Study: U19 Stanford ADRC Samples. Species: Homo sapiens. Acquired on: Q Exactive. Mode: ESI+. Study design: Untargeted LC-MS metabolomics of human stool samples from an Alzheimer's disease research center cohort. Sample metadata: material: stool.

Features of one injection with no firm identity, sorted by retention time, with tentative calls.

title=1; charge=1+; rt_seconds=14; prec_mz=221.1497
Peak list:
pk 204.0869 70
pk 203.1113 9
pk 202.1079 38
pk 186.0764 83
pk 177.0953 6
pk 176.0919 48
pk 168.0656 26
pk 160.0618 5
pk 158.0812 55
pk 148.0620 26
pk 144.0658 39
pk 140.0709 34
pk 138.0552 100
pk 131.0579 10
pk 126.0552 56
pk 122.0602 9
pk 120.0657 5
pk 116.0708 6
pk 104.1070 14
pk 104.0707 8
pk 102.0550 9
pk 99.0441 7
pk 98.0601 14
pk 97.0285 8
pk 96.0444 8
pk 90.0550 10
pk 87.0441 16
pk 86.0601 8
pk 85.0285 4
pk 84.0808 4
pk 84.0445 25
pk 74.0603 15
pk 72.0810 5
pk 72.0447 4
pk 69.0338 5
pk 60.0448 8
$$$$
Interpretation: Best ion formula, uncertain: C9H21N2O4+.

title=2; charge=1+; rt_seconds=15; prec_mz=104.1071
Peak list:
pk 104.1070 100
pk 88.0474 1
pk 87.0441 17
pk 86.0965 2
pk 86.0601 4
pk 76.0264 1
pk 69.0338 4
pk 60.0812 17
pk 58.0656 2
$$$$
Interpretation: The ion is C5H14NO+.

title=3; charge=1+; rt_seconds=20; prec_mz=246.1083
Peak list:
pk 246.1081 9 "C9H16N3O5+ (precursor)"
pk 230.1221 3
pk 229.1372 7
pk 229.1184 30
pk 228.1343 65
pk 228.1075 3
pk 227.1028 11
pk 211.1079 4
pk 209.0924 3
pk 200.1286 16
pk 184.1165 6
pk 183.1132 53
pk 182.1291 13
pk 182.1179 4
pk 155.1180 3
pk 148.0606 5 "C5H10NO4+"
pk 143.1182 3
pk 138.0917 3
pk 138.0553 3
pk 134.0450 2
pk 132.1021 3
pk 131.0579 3
pk 130.0865 3
pk 130.0502 2
pk 129.1024 6 "C6H13N2O+"
pk 118.0864 24 "C5H12NO2+"
pk 116.0708 17 "C5H10NO2+"
pk 114.0551 2
pk 101.0710 5 "C4H9N2O+"
pk 86.0965 100 "C5H12N+"
pk 84.0809 6 "C5H10N+"
pk 84.0445 32 "C4H6NO+"
pk 83.0605 26 "C4H7N2+"
pk 72.0811 42 "C4H10N+"
pk 70.0654 7 "C4H8N+"
pk 69.0702 3
$$$$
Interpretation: The ion is C9H16N3O5+. A better scan would help confirm this. Estimated probability 0.93.

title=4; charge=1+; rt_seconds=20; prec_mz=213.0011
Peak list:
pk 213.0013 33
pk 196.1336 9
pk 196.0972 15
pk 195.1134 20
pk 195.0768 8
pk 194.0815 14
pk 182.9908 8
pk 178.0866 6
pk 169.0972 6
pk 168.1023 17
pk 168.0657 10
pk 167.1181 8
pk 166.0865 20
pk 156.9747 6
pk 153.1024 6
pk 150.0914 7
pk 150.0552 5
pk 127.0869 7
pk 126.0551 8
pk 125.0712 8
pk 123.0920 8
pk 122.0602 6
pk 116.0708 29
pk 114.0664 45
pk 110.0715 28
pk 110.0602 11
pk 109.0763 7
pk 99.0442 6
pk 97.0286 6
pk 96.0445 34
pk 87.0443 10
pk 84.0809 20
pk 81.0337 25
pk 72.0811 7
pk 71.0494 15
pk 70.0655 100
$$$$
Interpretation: Formula: undetermined. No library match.

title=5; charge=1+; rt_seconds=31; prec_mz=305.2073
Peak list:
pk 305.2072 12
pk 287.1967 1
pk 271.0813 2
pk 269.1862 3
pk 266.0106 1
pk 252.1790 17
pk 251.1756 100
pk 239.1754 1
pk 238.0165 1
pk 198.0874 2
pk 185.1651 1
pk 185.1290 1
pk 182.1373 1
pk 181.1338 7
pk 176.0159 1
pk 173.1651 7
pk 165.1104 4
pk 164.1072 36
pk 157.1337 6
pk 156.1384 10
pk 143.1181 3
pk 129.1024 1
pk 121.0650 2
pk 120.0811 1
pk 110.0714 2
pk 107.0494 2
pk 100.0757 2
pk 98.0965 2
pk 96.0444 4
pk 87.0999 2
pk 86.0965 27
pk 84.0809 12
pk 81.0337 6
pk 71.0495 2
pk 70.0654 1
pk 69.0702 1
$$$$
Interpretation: Precursor loses 3 H2O to 251.1756. Candidate ion formulas, none certain: C14H29N2O5+ (score 0.60, explains 77%). The first would be C14H28N2O5 as [M+H]+. Assuming C14H29N2O5+: fragment formulas: 251.1756 C14H23N2O2+, 173.1651 C9H21N2O+, 164.1072 C10H14NO+, 157.1337 C8H17N2O+, 156.1384 C9H18NO+, 86.0965 C5H12N+, 84.0809 C5H10N+, 81.0337 C5H5O+. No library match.

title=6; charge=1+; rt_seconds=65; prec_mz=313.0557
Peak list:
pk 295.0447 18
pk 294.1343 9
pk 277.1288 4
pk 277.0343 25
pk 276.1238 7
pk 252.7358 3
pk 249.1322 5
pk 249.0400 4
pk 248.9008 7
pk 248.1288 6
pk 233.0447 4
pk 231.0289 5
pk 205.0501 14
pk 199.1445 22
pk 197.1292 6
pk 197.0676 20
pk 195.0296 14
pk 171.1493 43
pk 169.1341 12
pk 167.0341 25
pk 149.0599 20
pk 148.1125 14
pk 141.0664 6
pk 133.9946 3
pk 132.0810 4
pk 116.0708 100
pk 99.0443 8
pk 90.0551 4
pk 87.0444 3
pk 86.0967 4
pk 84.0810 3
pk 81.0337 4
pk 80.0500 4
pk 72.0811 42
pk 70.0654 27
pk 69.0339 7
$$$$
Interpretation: Precursor loses H2O to 295.0447, 2 H2O to 277.0343. Low-mass fragments fit 99.0443 C5H7O2+, 72.0811 C4H10N+, 70.0654 C4H8N+, 69.0339 C4H5O+. Often a marker: 70.0654 (proline immonium); isomers are possible. Formula: undetermined. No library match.

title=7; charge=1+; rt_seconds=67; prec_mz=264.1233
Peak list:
pk 264.1229 58 "C14H18NO4+ (precursor)"
pk 251.0915 8
pk 248.0908 5 "C13H14NO4+"
pk 247.1650 5
pk 247.0661 8
pk 246.1339 15
pk 228.1232 6
pk 220.1193 7
pk 218.1174 5 "C13H16NO2+"
pk 212.1282 8
pk 200.1286 7
pk 189.0922 5 "C12H13O2+"
pk 183.1019 7 "C10H15O3+"
pk 169.0859 4 "C9H13O3+"
pk 150.0586 12
pk 148.0617 6
pk 144.0481 9
pk 135.0810 4 "C9H11O+"
pk 134.0965 35 "C9H12N+"
pk 122.0715 51
pk 122.0676 7
pk 96.0445 6 "C5H6NO+"
pk 87.0999 6
pk 86.0965 100 "C5H12N+"
pk 85.0285 15 "C4H5O2+"
pk 84.0809 13 "C5H10N+"
pk 81.0336 8 "C5H5O+"
pk 71.0263 4
pk 69.0702 11 "C5H9+"
$$$$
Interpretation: Best ion formula, uncertain: C14H18NO4+. Estimated probability 0.86.

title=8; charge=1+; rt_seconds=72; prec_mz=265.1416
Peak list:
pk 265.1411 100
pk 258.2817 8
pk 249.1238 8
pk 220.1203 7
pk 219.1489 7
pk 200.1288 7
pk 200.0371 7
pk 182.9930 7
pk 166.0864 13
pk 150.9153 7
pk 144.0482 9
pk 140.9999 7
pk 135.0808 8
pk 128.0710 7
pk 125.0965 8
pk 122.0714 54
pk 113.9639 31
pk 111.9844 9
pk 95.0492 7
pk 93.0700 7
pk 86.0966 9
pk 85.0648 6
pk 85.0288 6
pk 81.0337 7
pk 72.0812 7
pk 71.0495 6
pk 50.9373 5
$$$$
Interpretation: Precursor loses CH3NO to 220.1203. Low-mass fragments fit 128.0710 C6H10NO2+, 125.0965 C8H13O+, 122.0714 C6H8N3+, 93.0700 C7H9+, 86.0966 C5H12N+, 85.0288 C4H5O2+, 81.0337 C5H5O+, 72.0812 C4H10N+, 71.0495 C4H7O+. Often a marker: 86.0966 (leucine or isoleucine immonium); isomers are possible. Formula: undetermined. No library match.

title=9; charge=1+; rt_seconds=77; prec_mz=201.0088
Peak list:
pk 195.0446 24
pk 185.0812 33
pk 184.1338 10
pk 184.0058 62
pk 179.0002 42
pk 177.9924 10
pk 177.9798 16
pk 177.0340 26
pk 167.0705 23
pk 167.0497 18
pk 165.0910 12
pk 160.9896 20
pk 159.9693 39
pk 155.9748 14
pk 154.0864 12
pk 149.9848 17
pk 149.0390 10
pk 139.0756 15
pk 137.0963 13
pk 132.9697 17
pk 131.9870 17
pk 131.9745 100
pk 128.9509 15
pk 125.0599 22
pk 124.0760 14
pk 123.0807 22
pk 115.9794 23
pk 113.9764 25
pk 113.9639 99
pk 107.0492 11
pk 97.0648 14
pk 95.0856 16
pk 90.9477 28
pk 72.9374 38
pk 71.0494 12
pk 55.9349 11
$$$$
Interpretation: Reads as iron adduct ion (FeC7H10N2Na+). Estimated probability 0.91.

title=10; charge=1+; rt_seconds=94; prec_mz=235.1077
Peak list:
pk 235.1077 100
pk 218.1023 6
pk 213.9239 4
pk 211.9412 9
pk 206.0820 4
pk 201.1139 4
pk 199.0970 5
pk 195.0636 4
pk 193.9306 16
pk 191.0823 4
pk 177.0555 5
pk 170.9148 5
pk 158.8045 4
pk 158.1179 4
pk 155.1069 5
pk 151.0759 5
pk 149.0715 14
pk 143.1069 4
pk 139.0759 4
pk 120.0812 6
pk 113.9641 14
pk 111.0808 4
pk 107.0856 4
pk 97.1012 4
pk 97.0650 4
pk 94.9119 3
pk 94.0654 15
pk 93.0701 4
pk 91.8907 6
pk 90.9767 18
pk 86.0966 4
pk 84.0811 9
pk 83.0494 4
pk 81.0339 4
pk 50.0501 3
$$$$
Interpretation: Low-mass fragments fit 158.1179 C8H16NO2+, 155.1069 C9H15O2+, 143.1069 C8H15O2+, 120.0812 C8H10N+, 111.0808 C7H11O+, 107.0856 C8H11+, 97.1012 C7H13+, 97.0650 C6H9O+, 94.0654 C6H8N+, 93.0701 C7H9+, 86.0966 C5H12N+, 84.0811 C5H10N+, 83.0494 C5H7O+, 81.0339 C5H5O+. Often a marker: 120.0812 (phenylalanine immonium), 86.0966 (leucine or isoleucine immonium), 84.0811 (lysine or pipecolate immonium); isomers are possible. Formula: undetermined. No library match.

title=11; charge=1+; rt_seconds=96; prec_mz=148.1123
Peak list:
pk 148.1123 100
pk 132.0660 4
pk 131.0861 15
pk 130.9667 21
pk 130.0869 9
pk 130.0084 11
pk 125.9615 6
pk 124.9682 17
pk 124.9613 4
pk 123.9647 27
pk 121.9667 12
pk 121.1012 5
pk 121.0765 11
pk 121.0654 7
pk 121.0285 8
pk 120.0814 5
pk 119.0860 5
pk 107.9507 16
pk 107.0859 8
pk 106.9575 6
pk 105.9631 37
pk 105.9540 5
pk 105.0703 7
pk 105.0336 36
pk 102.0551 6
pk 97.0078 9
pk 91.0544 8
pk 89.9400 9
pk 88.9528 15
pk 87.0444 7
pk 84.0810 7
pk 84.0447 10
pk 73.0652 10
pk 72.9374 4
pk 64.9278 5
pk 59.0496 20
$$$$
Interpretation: Best ion formula, uncertain: C10H14N+. The call may need more than this one scan. Much of the strong signal is not assigned to this ion.

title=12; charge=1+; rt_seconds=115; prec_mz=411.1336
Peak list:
pk 411.1331 100 "C17H23N4O6S+ (precursor)"
pk 338.8058 7
pk 288.0539 7 "C11H14NO6S+"
pk 281.2714 8
pk 243.1490 7 "C15H19N2O+"
pk 225.0948 8
pk 224.0919 26 "C11H14NO4+"
pk 208.0971 9 "C11H14NO3+"
pk 204.0442 68
pk 156.0114 18 "C6H6NO2S+"
pk 124.0873 46 "C6H10N3+"
pk 124.0395 10 "C6H6NO2+"
pk 118.0652 12 "C8H8N+"
pk 108.0445 45 "C6H6NO+"
pk 97.0285 8 "C5H5O2+"
pk 94.0652 12 "C6H8N+"
pk 92.0497 7 "C6H6N+"
pk 91.8911 9
pk 86.0966 11 "C5H12N+"
pk 84.0810 10 "C5H10N+"
pk 73.0287 14 "C3H5O2+"
pk 72.0810 11 "C4H10N+"
pk 70.0654 8 "C4H8N+"
pk 51.0733 6
pk 50.0238 5
$$$$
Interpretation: Best ion formula, uncertain: C17H23N4O6S+. Estimated probability 0.63.
Chance of each structure for C17H22N4O6S [M+H]+: Cc1cc(C)nc(NS(=O)(=O)c2ccc(NC3OCC(O)C(O)C3O)cc2)n1 (in silico) (12%); not listed (88%)

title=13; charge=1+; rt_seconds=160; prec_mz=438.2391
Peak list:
pk 438.2392 100 "C25H32N3O4+ (precursor)"
pk 422.2173 8
pk 421.2128 30 "C25H29N2O4+"
pk 420.2011 5
pk 349.1262 4
pk 339.1725 5 "C20H23N2O3+"
pk 316.1541 5 "C18H22NO4+"
pk 293.0816 9 "C18H13O4+"
pk 292.0972 4 "C18H14NO3+"
pk 251.0918 5
pk 251.0701 6 "C16H11O3+"
pk 249.1131 4 "C14H17O4+"
pk 241.1447 4 "C13H21O4+"
pk 214.1298 4
pk 208.0974 8 "C11H14NO3+"
pk 172.1448 13 "C8H18N3O+"
pk 167.0704 4 "C9H11O3+"
pk 166.0868 7 "C9H12NO2+"
pk 165.0913 5 "C10H13O2+"
pk 155.1181 38 "C8H15N2O+"
pk 155.0709 5 "C8H11O3+"
pk 139.1120 9 "C9H15O+"
pk 137.0599 6 "C8H9O2+"
pk 129.1024 5 "C6H13N2O+"
pk 124.0761 8 "C7H10NO+"
pk 120.0809 8 "C8H10N+"
pk 116.0707 10 "C5H10NO2+"
pk 110.0967 4 "C7H12N+"
pk 107.0492 5 "C7H7O+"
pk 106.9152 4
pk 91.8909 10
pk 86.0966 14 "C5H12N+"
pk 84.0809 18 "C5H10N+"
pk 81.0337 8 "C5H5O+"
pk 72.0811 32 "C4H10N+"
pk 70.0655 14 "C4H8N+"
$$$$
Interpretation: [M+H]+ of C25H31N3O4; best candidate, uncertain: Lunarine, O=C1CCC23C=CC(=O)NCCCCNCCCNC(=O)C=Cc4ccc(c2c4)OC3C1. Estimated probability 0.52.
Chance of each structure for C25H31N3O4 [M+H]+: Lunarine, O=C1CCC23C=CC(=O)NCCCCNCCCNC(=O)C=Cc4ccc(c2c4)OC3C1 (52%); O=C1CCC23C=CC(=O)NCCCNCCCCNC(=O)C=Cc4ccc(c2c4)OC3C1 (20%); not listed (28%)

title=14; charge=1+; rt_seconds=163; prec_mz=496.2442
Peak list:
pk 496.2449 100 "C27H34N3O6+ (precursor)"
pk 409.1484 14
pk 408.1444 81 "C23H22NO6+"
pk 389.1274 9
pk 351.0860 13 "C20H15O6+"
pk 325.1078 10 "C19H17O5+"
pk 309.0767 10 "C18H13O5+"
pk 283.0964 17 "C17H15O4+"
pk 246.1119 10 "C14H16NO3+"
pk 232.0970 12 "C13H14NO3+"
pk 227.0914 38 "C11H15O5+"
pk 209.0813 39 "C11H13O4+"
pk 191.0708 21 "C11H11O3+"
pk 191.0346 10 "C10H7O4+"
pk 181.0499 19 "C9H9O4+"
pk 177.0550 18 "C10H9O3+"
pk 175.0392 62 "C10H7O3+"
pk 162.8931 9
pk 161.0600 25 "C10H9O2+"
pk 155.0703 52 "C8H11O3+"
pk 149.0600 45 "C9H9O2+"
pk 147.0445 21 "C9H7O2+"
pk 140.0474 9 "C7H8O3+•"
pk 137.0602 15 "C8H9O2+"
pk 129.1025 9 "C6H13N2O+"
pk 121.0652 24 "C8H9O+"
pk 120.0811 9 "C8H10N+"
pk 119.0495 9 "C8H7O+"
pk 116.0709 18 "C5H10NO2+"
pk 91.0542 11 "C7H7+"
pk 86.0967 27 "C5H12N+"
pk 84.0811 14 "C5H10N+"
pk 82.0858 9
pk 73.0287 10 "C3H5O2+"
pk 72.0812 31 "C4H10N+"
pk 70.0656 27 "C4H8N+"
$$$$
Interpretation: Ion C27H34N3O6+, likely [M+H]+ of C27H33N3O6; structure open. A better scan would help confirm this. Estimated probability 0.91.
Chance of each structure for C27H33N3O6 [M+H]+: COc1ccc2cc1Oc1cc(cc(OC)c1O)C=CC(=O)NCCCCNCCCNC(=O)C=C2 (6%); COc1cc2ccc1Oc1cc(cc(OC)c1O)C=CC(=O)NCCCCNCCCNC(=O)C=C2 (in silico) (4%); COc1c2ccc(c1OC)Oc1cc(ccc1O)C=CC(=O)NCCCNCCCCNC(=O)C=C2 (3%); not listed (87%)

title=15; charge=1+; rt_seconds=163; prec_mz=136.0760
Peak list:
pk 136.0760 100 "C8H10NO+ (precursor)"
pk 128.9512 11
pk 119.0860 8
pk 111.9687 8
pk 110.0968 4
pk 110.0604 12 "C6H8NO+"
pk 109.1015 13
pk 109.0763 6
pk 109.0653 6 "C7H9O+"
pk 108.0808 6 "C7H10N+"
pk 107.0858 13
pk 102.1274 4
pk 95.0856 81
pk 95.0492 9 "C6H7O+"
pk 93.0699 24 "C7H9+"
pk 92.0579 4
pk 91.0543 45 "C7H7+"
pk 89.0598 4
pk 82.0653 4 "C5H8N+"
pk 81.0701 76 "C6H9+"
pk 79.0545 8 "C6H7+"
pk 74.0686 4
pk 73.0651 35
pk 70.9422 4
pk 67.0547 16 "C5H7+"
pk 55.9350 11
$$$$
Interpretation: The ion is C8H10NO+. Estimated probability 0.97.

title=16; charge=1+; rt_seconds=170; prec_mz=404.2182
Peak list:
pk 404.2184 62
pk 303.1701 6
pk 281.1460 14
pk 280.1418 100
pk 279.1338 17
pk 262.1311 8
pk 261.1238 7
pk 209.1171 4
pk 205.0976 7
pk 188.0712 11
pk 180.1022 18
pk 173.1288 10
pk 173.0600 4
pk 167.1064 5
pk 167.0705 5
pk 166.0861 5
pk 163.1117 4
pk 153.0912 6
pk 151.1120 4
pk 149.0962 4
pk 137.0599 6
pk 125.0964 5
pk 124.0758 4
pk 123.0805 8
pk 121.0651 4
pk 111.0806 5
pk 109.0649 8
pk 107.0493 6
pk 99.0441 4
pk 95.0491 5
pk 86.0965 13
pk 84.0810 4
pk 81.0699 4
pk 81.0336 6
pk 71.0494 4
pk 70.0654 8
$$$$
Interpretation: Low-mass fragments fit 173.1288 C8H17N2O2+, 125.0964 C8H13O+, 111.0806 C7H11O+, 107.0493 C7H7O+, 86.0965 C5H12N+, 81.0336 C5H5O+, 70.0654 C4H8N+. Candidate ion formulas, none certain: C21H30N3O5+ (score 0.44, explains 94%). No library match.
